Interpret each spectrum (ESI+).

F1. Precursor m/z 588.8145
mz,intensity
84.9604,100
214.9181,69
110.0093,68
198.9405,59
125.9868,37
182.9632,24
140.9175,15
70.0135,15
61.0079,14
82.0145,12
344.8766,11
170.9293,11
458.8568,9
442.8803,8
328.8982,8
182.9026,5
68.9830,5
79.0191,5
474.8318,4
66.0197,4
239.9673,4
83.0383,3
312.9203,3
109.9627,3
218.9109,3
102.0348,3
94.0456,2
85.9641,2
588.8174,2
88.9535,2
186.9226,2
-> Likely inorganic or metal-containing ion.

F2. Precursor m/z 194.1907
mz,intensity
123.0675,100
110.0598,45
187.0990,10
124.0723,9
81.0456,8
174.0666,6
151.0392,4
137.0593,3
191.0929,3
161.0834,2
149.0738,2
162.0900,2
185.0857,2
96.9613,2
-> Ion formula probably C13H24N+. Much of the strong signal is not assigned to this ion.

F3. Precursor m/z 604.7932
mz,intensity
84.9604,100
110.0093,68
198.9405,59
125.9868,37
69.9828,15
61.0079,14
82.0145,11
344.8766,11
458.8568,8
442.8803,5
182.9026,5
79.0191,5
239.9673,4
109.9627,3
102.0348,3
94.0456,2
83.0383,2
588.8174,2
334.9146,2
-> Likely inorganic or metal-containing ion.

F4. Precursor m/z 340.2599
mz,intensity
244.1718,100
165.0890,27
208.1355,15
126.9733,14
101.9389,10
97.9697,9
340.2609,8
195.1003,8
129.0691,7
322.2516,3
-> Candidate ion formulas, none certain: C18H34N3O3+ (score 0.50, explains 39%). Top candidate: [M+H]+ of C18H33N3O3.

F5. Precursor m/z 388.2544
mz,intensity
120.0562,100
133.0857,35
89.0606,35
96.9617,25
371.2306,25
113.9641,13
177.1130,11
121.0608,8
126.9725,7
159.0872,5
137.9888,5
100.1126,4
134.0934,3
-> Ion formula probably C16H38NO9+.

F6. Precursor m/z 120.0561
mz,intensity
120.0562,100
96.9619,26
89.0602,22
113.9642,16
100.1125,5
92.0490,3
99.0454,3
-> Ion formula probably C6H6N3+.

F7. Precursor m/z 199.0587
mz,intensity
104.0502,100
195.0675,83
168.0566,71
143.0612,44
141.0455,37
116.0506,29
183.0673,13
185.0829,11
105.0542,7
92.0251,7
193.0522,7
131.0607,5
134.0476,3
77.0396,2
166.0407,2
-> Fragments with one fitting formula: 104.0502 C7H6N+.

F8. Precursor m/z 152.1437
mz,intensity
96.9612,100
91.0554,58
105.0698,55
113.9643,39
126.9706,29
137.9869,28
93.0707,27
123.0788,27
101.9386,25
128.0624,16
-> Ion formula probably C10H18N+. Much of the strong signal is not assigned to this ion.
